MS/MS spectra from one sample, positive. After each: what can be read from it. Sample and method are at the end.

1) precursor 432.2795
# 5-20%
177.1122 [C8H17O4+ (piece *CCOCCOCCOCCO)],415.2527 [C18H39O10+ (NH3 lost)],56.9475
# 20-100%
89.0597 [C4H9O2+ (piece *CCOCCO)],133.0859 [C6H13O3+ (piece *CCOCCOCCO)]
Annotation: [M+NH4]+ of C18H38O10, probably Nonaethylene glycol, OCCOCCOCCOCCOCCOCCOCCOCCOCCO. Class: Organooxygen compounds. RT 2.6 min.
Chance of each structure for C18H38O10 [M+NH4]+: Nonaethylene glycol, OCCOCCOCCOCCOCCOCCOCCOCCOCCO, p=88%; something else, p=12%

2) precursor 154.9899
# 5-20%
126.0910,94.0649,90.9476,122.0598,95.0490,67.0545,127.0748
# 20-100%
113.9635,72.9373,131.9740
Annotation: Likely inorganic or metal-containing ion. RT 2.6 min.

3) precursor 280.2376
# 0-5%
118.1605,98.9834,77.0300,73.0645 [C4H9O+],55.9900
# 5-20%
206.1513
# 20-100%
280.2375 [C16H30N3O+ precursor],209.1645 [C12H21N2O+ (C4H9N lost)],72.0809 [C4H10N+]
Annotation: Ion C16H30N3O+, likely [M+H]+ of C16H29N3O; structure open. A better scan would help confirm this. RT 2.6 min.

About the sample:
Source: Mus musculus
Mass spectrometer: Q Exactive
Study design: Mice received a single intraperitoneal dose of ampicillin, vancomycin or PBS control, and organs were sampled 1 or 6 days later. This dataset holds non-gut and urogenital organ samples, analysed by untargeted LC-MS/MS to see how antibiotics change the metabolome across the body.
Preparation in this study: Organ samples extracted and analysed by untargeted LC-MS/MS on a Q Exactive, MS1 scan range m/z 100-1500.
Run details: sex: female
Data set: ABX 3D Mouse Plates 22-28
